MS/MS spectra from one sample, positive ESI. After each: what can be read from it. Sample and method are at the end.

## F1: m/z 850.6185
strong (>30%): 236.1495 520.3618 850.6179
medium (5-30%): 84.0810 144.1025 331.2622 502.3504 548.3974 566.4031
weak (<5%): 184.0732 313.2730 709.3679 770.3126 814.8151
Result: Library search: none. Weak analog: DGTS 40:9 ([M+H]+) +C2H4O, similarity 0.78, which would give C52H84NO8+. No confident formula. Small ions: 144.1025 C7H14NO2+, 84.0810 C5H10N+. It comes off at 8.9 min.

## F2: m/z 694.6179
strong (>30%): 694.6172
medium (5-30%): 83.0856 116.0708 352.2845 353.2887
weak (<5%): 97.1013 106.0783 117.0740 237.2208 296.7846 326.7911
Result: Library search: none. No confident formula. Small ions: 116.0708 C5H10NO2+, 97.1013 C7H13+, 83.0856 C6H11+. It comes off at 11.5 min.

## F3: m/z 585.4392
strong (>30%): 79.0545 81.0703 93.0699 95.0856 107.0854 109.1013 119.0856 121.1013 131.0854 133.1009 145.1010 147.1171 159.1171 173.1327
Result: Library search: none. Ranked ion formulas (unconfirmed): C33H61O8+, score 0.21. Small ions: 173.1327 C13H17+, 159.1171 C12H15+, 147.1171 C11H15+, 145.1010 C11H13+, 133.1009 C10H13+, 131.0854 C10H11+, 121.1013 C9H13+, 119.0856 C9H11+, 109.1013 C8H13+, 107.0854 C8H11+, 95.0856 C7H11+, 93.0699 C7H9+, 81.0703 C6H9+, 79.0545 C6H7+. It comes off at 9.1 min.

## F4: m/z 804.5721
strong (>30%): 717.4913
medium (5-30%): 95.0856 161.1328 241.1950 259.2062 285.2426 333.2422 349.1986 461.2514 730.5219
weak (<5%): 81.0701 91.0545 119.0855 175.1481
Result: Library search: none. No confident formula. Small ions: 161.1328 C12H17+, 95.0856 C7H11+. It comes off at 8.7 min.

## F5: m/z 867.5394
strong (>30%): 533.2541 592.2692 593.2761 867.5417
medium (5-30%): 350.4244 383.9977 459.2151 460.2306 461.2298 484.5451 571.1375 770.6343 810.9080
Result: Ion formula probably C55H71N4O5+. Estimated probability 0.65. It comes off at 13.5 min.
Peak formulas, by exact mass: 867.5417 = C55H71N4O5+ precursor; 593.2761 = C35H37N4O5+; 533.2541 = C33H33N4O3+

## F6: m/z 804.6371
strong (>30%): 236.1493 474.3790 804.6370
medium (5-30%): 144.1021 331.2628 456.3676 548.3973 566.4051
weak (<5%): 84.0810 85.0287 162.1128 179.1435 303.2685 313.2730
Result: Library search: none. No confident formula. Small ions: 162.1128 C7H16NO3+, 144.1021 C7H14NO2+. It comes off at 10.8 min.

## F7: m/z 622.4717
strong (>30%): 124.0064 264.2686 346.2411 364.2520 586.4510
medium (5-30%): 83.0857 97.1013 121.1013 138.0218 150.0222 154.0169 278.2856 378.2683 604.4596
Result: Ion formula probably C33H68NO7S+. Another ion of the same compound would help confirm this. Estimated probability 0.90. It comes off at 9.0 min.
Peak formulas, by exact mass: 604.4596 = C33H66NO6S+ (loss of H2O); 586.4510 = C33H64NO5S+ (loss of 2 H2O); 378.2683 = C19H40NO4S+; 364.2520 = C18H38NO4S+; 346.2411 = C18H36NO3S+; 278.2856 = C19H36N+; 264.2686 = C18H34N+; 154.0169 = C3H8NO4S+; 150.0222 = C4H8NO3S+; 138.0218 = C3H8NO3S+; 124.0064 = C2H6NO3S+; 121.1013 = C9H13+; 97.1013 = C7H13+; 83.0857 = C6H11+

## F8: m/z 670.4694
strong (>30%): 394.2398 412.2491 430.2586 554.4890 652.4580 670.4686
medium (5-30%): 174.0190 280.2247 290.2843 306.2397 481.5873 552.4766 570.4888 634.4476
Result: Likely formula C35H69NO7S ([M+Na]+, ion C35H69NNaO7S+). Another ion of the same compound would help confirm this. Estimated probability 0.75. It comes off at 9.2 min.
Peak formulas, by exact mass: 670.4686 = C35H69NNaO7S+ precursor; 652.4580 = C35H67NNaO6S+ (loss of H2O); 552.4766 = C32H67NNaO2S+; 430.2586 = C20H41NNaO5S+; 412.2491 = C20H39NNaO4S+; 394.2398 = C20H37NNaO3S+; 306.2397 = C17H33NNaO2+; 290.2843 = C20H36N+; 280.2247 = C15H31NNaO2+

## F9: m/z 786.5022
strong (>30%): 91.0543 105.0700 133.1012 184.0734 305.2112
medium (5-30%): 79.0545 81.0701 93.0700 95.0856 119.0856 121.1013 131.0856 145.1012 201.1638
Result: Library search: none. No confident formula. Small ions: 145.1012 C11H13+, 133.1012 C10H13+, 131.0856 C10H11+, 121.1013 C9H13+, 119.0856 C9H11+, 105.0700 C8H9+, 95.0856 C7H11+, 93.0700 C7H9+, 91.0543 C7H7+, 81.0701 C6H9+, 79.0545 C6H7+. Possible markers: 91.0543 (benzyl or tropylium). It comes off at 8.5 min.

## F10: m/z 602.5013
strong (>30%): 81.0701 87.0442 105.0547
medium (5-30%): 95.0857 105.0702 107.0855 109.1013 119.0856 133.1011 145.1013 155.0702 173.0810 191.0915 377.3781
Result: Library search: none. Ranked ion formulas (unconfirmed): C34H68NO7+, score 0.52. Assuming C34H68NO7+: assigned ions: 377.3781 C26H49O+, 191.0915 C8H15O5+, 173.0810 C8H13O4+, 155.0702 C8H11O3+, 145.1013 C11H13+, 133.1011 C10H13+, 119.0856 C9H11+, 109.1013 C8H13+, 107.0855 C8H11+, 105.0702 C8H9+, 105.0547 C4H9O3+, 95.0857 C7H11+, 87.0442 C4H7O2+, 81.0701 C6H9+. It comes off at 10.0 min.

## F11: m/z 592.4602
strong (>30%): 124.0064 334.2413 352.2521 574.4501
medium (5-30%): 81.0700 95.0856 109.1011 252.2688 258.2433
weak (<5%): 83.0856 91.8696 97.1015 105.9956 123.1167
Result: [M+H]+ of C32H65NO6S; a weak lead is CC(C)CCCCCCCCCCCC(O)C(CS(=O)(=O)O)NC(=O)C(O)CCCCCCCCCCC(C)C or something close to it. Estimated probability 0.51. It comes off at 9.7 min.
Peak formulas, by exact mass: 574.4501 = C32H64NO5S+ (loss of H2O); 352.2521 = C17H38NO4S+; 334.2413 = C17H36NO3S+; 258.2433 = C15H32NO2+; 252.2688 = C17H34N+; 124.0064 = C2H6NO3S+; 109.1011 = C8H13+; 95.0856 = C7H11+; 83.0856 = C6H11+; 81.0700 = C6H9+
Candidates for C32H65NO6S [M+H]+, with the chance of each: CC(C)CCCCCCCCCCCC(O)C(CS(=O)(=O)O)NC(=O)C(O)CCCCCCCCCCC(C)C, p=0.35; CCCCCCCCCCCCCCC(O)C(CS(=O)(=O)O)NC(=O)C(O)CCCCCCCCCCCCC, p=0.12; not listed, p=0.53

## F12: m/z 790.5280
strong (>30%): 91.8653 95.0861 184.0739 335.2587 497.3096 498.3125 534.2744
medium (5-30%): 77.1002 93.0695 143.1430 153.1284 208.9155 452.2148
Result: Ion formula probably C45H75NO8P+. The selected precursor is its M+2 isotope peak. Estimated probability 0.54. It comes off at 8.8 min.

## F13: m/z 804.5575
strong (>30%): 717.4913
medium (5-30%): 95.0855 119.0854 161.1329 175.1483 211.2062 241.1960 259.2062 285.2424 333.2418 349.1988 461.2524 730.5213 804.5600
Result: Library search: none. No confident formula. Small ions: 161.1329 C12H17+, 119.0854 C9H11+, 95.0855 C7H11+. It comes off at 8.7 min.

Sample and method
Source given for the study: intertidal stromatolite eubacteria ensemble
Mass spectrometer: Q Exactive
Preparation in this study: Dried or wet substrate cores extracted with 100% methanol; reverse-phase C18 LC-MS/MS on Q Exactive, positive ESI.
Sample: time: day 1; material: stromatolite substrate core; core depth: top; setting: Lower of pool; method: C18 reverse phase, positive ESI, Q Exactive; extract: methanol (100%)
Data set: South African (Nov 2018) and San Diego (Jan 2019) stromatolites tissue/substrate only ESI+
